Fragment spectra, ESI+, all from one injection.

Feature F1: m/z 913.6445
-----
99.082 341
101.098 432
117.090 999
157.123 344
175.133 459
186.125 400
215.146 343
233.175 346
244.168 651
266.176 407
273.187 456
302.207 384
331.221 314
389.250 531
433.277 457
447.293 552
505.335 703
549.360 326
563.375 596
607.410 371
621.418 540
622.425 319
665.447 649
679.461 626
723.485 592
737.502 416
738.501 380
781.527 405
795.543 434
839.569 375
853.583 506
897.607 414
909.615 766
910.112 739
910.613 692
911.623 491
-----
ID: Small ions: 157.123 C9H17O2+. No confident formula. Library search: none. RT = 8.9 min

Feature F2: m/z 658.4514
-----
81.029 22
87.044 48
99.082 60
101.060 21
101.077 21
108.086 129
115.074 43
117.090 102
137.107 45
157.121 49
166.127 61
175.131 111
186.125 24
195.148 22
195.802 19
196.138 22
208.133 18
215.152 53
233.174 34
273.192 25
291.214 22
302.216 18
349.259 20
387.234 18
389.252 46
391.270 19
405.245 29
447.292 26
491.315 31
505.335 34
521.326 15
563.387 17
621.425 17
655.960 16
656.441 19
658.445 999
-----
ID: Small ions: 137.107 C8H13N2+, 87.044 C4H7O2+. No confident formula. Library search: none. RT = 9.0 min

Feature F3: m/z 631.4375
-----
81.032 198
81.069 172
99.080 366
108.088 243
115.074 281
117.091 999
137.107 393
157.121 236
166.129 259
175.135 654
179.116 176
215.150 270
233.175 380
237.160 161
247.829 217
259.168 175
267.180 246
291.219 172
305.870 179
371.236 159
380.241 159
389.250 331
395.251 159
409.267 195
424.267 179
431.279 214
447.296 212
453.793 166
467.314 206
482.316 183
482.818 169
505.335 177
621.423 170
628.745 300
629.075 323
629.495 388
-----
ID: Small ions: 137.107 C8H13N2+, 117.091 C6H13O2+. No confident formula. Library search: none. RT = 8.8 min

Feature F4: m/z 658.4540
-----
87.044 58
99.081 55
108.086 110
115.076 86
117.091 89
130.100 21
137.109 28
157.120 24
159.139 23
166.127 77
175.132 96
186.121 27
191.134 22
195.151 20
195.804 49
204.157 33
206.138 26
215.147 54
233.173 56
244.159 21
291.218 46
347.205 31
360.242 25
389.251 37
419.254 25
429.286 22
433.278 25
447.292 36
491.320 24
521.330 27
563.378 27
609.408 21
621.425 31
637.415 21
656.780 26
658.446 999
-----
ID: Small ions: 115.076 C6H11O2+, 99.081 C6H11O+, 87.044 C4H7O2+. No confident formula. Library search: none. RT = 9.0 min

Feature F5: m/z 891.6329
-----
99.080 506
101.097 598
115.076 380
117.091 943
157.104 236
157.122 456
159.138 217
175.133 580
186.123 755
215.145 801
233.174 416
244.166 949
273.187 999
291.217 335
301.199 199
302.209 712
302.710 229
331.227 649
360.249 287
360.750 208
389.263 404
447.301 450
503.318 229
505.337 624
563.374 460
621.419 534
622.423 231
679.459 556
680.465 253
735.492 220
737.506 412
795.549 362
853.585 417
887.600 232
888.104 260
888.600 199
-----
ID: Small ions: 159.138 C9H19O2+, 115.076 C6H11O2+, 101.097 C6H13O+. No confident formula. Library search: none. RT = 9.0 min

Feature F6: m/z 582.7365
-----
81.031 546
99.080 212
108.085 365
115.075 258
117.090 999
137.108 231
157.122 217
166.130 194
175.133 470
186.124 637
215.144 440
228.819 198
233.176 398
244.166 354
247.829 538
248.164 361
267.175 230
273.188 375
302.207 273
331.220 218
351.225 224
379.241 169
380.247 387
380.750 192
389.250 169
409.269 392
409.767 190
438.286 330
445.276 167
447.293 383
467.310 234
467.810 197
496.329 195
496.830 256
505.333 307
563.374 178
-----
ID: Small ions: 137.108 C8H13N2+, 115.075 C6H11O2+. No confident formula. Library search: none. RT = 8.8 min

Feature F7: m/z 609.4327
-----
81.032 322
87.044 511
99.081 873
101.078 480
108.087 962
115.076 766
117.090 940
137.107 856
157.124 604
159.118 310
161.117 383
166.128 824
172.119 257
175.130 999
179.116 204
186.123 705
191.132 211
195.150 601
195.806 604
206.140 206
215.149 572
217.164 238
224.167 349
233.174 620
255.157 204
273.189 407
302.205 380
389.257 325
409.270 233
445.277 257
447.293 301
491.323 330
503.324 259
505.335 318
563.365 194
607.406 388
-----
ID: Small ions: 172.119 C6H14N5O+, 137.107 C8H13N2+, 99.081 C6H11O+, 87.044 C4H7O2+. No confident formula. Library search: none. RT = 8.9 min

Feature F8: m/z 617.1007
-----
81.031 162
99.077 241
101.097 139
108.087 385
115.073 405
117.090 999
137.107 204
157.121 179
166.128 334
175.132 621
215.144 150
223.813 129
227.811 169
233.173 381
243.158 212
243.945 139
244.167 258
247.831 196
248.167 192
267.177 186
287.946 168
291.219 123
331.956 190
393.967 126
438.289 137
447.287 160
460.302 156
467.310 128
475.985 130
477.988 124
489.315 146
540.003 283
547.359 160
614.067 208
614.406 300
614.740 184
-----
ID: Small ions: 137.107 C8H13N2+, 101.097 C6H13O+. No confident formula. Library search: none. RT = 8.9 min

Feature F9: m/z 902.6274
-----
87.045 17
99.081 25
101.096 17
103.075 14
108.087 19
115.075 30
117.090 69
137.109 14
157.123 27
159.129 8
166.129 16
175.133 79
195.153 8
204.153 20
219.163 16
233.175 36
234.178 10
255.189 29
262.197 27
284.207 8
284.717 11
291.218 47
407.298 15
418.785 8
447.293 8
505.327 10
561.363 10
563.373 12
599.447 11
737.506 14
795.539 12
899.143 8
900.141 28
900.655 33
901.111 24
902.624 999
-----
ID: Small ions: 157.123 C9H17O2+, 103.075 C5H11O2+, 99.081 C6H11O+, 87.045 C4H7O2+. No confident formula. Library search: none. RT = 8.9 min

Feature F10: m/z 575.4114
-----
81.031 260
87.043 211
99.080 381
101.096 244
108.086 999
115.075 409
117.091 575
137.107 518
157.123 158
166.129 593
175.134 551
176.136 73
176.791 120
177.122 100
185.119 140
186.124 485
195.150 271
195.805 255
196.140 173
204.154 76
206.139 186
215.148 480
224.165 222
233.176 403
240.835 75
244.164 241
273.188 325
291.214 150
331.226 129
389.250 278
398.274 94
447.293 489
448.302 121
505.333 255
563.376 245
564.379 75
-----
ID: Small ions: 157.123 C9H17O2+, 137.107 C8H13N2+, 117.091 C6H13O2+, 101.096 C6H13O+. No confident formula. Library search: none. RT = 8.8 min

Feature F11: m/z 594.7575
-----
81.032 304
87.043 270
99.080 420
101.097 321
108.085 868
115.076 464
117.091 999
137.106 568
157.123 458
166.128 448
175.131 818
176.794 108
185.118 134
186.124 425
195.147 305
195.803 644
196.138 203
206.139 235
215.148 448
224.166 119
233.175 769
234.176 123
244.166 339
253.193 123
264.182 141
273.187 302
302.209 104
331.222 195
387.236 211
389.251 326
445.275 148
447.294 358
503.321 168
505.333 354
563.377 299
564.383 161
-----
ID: Small ions: 157.123 C9H17O2+, 117.091 C6H13O2+, 115.076 C6H11O2+, 101.097 C6H13O+. No confident formula. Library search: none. RT = 9.0 min

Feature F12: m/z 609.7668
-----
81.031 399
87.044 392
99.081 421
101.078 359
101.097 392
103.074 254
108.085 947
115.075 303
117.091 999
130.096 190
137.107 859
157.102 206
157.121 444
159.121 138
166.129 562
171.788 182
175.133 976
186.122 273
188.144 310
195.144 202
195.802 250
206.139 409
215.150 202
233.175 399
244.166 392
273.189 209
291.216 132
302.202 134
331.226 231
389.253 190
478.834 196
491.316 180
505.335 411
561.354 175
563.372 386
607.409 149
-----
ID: Small ions: 157.102 C12H13+, 137.107 C8H13N2+, 101.097 C6H13O+, 99.081 C6H11O+, 87.044 C4H7O2+. No confident formula. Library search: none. RT = 8.9 min

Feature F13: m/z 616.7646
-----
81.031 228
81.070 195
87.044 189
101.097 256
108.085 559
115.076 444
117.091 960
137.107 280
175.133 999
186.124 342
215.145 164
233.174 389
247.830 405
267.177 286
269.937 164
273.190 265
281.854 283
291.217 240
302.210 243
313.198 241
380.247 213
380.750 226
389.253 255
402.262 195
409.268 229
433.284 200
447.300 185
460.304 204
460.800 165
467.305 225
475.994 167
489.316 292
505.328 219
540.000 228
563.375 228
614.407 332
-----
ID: Reads as inorganic or metal-containing ion. This scan alone may not settle the call. (p = 0.75). RT = 8.9 min

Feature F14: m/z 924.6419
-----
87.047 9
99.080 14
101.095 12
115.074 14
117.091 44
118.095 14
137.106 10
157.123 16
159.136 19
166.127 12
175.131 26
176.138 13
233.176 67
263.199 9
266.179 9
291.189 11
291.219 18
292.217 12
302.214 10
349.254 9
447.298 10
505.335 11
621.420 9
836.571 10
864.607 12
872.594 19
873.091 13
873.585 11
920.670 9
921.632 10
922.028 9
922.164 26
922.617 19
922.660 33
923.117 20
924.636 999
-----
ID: Small ions: 157.123 C9H17O2+, 117.091 C6H13O2+, 99.080 C6H11O+. No confident formula. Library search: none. RT = 8.9 min

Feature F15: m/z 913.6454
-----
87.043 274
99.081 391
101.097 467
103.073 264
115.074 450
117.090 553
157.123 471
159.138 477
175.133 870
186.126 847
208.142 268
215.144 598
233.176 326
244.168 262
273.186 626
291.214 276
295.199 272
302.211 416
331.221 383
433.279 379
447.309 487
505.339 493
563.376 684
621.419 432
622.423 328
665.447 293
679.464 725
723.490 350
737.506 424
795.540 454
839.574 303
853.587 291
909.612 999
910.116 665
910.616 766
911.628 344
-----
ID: Small ions: 159.138 C9H19O2+, 157.123 C9H17O2+, 99.081 C6H11O+. No confident formula. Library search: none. RT = 8.9 min

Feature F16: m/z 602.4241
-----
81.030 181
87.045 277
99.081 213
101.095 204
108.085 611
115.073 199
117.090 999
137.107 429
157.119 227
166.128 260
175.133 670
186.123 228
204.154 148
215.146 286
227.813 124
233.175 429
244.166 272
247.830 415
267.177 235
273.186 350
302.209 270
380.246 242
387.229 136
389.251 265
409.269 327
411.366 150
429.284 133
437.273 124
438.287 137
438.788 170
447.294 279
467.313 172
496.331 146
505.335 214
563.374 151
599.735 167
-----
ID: Small ions: 137.107 C8H13N2+, 99.081 C6H11O+, 87.045 C4H7O2+. No confident formula. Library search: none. RT = 9.0 min
